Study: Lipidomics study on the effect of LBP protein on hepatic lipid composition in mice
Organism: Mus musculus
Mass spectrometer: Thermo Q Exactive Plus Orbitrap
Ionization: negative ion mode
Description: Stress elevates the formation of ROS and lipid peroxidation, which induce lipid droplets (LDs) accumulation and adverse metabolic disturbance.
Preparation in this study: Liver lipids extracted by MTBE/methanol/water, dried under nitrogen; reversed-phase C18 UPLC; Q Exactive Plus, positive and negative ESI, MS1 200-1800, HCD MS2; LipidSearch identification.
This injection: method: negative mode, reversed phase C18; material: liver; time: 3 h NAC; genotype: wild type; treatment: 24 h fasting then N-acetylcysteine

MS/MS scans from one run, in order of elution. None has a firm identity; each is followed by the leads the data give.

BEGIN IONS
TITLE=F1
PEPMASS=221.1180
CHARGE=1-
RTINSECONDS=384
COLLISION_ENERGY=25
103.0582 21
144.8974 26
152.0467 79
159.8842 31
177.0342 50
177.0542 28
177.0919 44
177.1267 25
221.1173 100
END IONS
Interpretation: Tentative composition C13H17O3-. The spectrum may be mixed.

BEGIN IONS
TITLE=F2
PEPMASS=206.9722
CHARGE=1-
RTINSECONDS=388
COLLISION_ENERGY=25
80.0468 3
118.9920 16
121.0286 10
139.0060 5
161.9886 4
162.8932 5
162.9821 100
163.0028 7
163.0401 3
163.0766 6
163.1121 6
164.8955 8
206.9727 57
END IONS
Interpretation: Reads as inorganic or metal-containing ion. This scan alone may not settle the call. Estimated probability 0.78. The spectrum may be mixed.

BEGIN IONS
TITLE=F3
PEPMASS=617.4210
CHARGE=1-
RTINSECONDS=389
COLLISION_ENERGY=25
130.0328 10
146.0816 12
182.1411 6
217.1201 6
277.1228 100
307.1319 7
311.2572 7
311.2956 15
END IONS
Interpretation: Tentative composition C32H61N2O7S-. Estimated probability 0.66.
Annotated peaks: 130.0328: C5H8NOS-; 146.0816: C6H12NO3-; 217.1201: C9H17N2O4-; 311.2956: C20H39O2-

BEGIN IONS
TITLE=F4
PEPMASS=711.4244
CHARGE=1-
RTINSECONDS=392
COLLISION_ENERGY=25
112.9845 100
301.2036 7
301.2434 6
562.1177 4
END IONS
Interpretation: Tentative composition C35H64N2NaO9S-. Another ion of the same compound would help confirm this. Estimated probability 0.51.
Annotated peaks: 112.9845: C2H2NaO4-

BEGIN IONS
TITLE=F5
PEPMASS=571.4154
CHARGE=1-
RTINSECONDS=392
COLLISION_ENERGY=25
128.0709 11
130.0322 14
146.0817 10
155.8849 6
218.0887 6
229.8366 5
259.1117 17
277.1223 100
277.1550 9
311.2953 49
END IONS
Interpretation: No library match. Formula candidates: C31H59N2O5S- (72% of fragment height).

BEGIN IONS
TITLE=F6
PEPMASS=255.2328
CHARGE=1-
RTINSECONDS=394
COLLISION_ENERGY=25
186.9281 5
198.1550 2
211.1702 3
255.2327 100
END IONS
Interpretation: Reads as inorganic or metal-containing ion. This scan alone may not settle the call. Estimated probability 0.78.

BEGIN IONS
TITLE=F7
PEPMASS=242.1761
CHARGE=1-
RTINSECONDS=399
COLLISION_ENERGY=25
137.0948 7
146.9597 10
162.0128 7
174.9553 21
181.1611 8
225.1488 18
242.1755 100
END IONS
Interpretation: Tentative composition C13H24NO3-. The call may need more than this one scan.

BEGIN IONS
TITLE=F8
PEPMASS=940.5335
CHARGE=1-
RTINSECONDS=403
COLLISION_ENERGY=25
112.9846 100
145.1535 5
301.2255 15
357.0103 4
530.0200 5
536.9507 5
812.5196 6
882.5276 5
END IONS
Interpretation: Tentative composition C50H80NNaO12P-. Another ion of the same compound would help confirm this. Estimated probability 0.66.
Annotated peaks: 112.9846: C2H2NaO4-; 812.5196: C45H76NNaO8P- loss of C5H4O4

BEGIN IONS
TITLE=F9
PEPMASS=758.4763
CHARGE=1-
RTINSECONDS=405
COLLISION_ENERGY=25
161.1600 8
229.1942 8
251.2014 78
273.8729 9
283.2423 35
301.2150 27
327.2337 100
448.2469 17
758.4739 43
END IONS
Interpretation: A weak lead: PE 38:8, C43H70NO8P, [M-H]-. Estimated probability 0.61.
Annotated peaks: 251.2014: C16H27O2-; 283.2423: C21H31-; 448.2469: C21H39NO7P-; 758.4739: precursor

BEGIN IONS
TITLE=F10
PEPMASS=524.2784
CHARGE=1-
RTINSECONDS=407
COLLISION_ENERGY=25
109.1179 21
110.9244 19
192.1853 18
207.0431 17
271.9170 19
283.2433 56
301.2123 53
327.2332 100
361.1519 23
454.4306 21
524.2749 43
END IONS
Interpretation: A weak lead: LPE 22:6, C27H44NO7P, [M-H]-.

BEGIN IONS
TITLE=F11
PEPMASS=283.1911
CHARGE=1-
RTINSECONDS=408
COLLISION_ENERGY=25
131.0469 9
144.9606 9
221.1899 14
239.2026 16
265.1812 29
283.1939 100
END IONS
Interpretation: Tentative composition C16H27O4-. The spectrum may be mixed.

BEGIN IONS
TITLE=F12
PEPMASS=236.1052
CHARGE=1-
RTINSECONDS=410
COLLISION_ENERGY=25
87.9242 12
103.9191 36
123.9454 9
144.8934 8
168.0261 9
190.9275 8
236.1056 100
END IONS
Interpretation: Reads as inorganic or metal-containing ion. Estimated probability 0.80.

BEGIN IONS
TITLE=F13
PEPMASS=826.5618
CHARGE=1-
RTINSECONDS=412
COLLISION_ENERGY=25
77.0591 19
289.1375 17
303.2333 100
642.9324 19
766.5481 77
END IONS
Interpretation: Tentative composition C45H81NO10P-.

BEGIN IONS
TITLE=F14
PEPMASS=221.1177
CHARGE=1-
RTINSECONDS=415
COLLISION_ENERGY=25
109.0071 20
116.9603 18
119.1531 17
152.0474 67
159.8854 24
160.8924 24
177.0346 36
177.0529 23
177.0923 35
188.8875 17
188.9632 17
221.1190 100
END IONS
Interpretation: Tentative composition C13H17O3-. The spectrum may be mixed.

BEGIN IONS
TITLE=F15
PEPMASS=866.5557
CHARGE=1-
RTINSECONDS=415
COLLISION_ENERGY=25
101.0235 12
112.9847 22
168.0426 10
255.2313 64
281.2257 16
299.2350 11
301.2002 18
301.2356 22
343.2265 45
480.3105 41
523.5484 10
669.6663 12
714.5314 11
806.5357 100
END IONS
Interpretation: Tentative composition C47H81NO11P-. Another ion of the same compound would help confirm this.

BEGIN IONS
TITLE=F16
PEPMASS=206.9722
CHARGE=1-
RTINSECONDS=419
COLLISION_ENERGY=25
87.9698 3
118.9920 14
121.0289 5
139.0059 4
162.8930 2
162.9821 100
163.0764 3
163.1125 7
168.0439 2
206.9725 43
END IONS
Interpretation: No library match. Formula: undetermined. Mass differences fit CO2 to 162.9821.

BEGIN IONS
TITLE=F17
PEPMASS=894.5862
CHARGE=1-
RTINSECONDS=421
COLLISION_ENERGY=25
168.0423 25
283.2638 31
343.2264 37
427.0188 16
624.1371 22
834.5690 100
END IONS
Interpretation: Tentative composition C49H85NO11P-.

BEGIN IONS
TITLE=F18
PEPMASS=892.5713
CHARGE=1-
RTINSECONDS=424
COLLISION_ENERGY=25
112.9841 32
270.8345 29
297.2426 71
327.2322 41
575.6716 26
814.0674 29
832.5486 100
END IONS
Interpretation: Tentative composition C49H83NO11P-. Estimated probability 0.65.
Annotated peaks: 297.2426: C18H33O3-; 327.2322: C22H31O2-; 832.5486: C47H79NO9P- loss of C2H4O2

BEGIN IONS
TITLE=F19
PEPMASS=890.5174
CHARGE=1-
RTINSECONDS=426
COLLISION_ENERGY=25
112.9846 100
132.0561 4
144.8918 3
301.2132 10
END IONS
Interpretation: Tentative composition C46H78NNaO12P-. Another ion of the same compound would help confirm this. Estimated probability 0.73.
Annotated peaks: 112.9846: C2H2NaO4-

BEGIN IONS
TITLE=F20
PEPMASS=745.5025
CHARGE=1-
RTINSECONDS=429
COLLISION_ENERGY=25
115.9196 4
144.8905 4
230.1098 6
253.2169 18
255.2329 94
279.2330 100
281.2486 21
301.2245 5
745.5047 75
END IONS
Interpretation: Tentative composition C40H74O10P-.
Annotated peaks: 253.2169: C16H29O2-; 255.2329: C16H31O2-; 279.2330: C18H31O2-; 281.2486: C18H33O2-; 745.5047: precursor

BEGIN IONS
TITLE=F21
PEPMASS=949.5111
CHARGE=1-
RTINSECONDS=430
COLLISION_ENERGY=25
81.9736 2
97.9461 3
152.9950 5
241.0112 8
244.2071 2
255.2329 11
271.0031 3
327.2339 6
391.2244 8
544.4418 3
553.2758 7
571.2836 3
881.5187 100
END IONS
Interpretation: A weak lead: PI 40:9, C49H77O13P, [M+HCOO]-. This scan alone may not settle the call. Estimated probability 0.67.
Annotated peaks: 152.9950: C3H6O5P-; 241.0112: C6H10O8P-; 255.2329: C16H31O2-; 391.2244: C19H36O6P-

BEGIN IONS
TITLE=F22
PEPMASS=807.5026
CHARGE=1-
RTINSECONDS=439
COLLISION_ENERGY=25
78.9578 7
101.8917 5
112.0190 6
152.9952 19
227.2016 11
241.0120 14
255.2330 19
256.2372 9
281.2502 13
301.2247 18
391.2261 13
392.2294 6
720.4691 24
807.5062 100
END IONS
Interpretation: Ion formula C41H76O13P-; adduct and structure open.

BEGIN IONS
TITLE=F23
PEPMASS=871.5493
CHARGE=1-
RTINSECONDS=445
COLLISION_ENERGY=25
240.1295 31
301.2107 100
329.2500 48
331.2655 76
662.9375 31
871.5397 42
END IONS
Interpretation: Tentative composition C50H80O10P-. This scan alone may not settle the call.

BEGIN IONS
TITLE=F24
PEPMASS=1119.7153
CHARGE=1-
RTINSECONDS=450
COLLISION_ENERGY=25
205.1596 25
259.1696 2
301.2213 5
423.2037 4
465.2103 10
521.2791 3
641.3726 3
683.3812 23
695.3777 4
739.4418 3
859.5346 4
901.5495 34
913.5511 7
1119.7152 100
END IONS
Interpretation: Ion C69H99O12-, likely [M-H]- of C69H100O12; structure open.

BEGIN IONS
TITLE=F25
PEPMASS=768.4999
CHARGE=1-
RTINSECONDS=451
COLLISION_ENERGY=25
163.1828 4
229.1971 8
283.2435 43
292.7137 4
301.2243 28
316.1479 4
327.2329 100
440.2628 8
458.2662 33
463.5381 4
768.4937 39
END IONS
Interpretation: Likely the lipid PE O-40:10 (C45H72NO7P, [M-H]-). Estimated probability 0.79.
Annotated peaks: 283.2435: C21H31-; 327.2329: C22H31O2-; 458.2662: C23H41NO6P-; 768.4937: precursor

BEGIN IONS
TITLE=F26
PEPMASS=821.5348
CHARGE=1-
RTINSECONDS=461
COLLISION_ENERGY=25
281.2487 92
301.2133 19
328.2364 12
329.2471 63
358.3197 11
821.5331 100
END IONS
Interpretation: Ion formula C46H78O10P-; adduct and structure open.

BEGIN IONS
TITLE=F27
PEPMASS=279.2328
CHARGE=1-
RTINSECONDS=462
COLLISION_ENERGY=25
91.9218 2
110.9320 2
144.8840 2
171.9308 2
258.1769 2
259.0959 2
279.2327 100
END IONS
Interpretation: Ion formula C18H31O2-; adduct and structure open. May be an in-source fragment.

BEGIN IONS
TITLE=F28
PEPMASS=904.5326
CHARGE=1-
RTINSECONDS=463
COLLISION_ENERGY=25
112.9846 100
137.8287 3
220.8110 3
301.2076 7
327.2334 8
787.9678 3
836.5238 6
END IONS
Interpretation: Tentative composition C47H80NNaO12P-. Another ion of the same compound would help confirm this. Estimated probability 0.54.
Annotated peaks: 112.9846: C2H2NaO4-; 327.2334: C22H31O2-

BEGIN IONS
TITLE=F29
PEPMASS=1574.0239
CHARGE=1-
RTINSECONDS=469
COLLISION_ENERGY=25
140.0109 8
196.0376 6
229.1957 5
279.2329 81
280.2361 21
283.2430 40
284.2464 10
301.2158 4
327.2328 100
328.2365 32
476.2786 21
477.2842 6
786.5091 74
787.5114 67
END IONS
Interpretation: Ion formula C90H147N2O16P2-; adduct and structure open. Another ion of the same compound would help confirm this. Estimated probability 0.98.
Annotated peaks: 140.0109: C2H7NO4P-; 196.0376: C5H11NO5P-; 229.1957: C17H25-; 279.2329: C18H31O2-; 476.2786: C23H43NO7P-
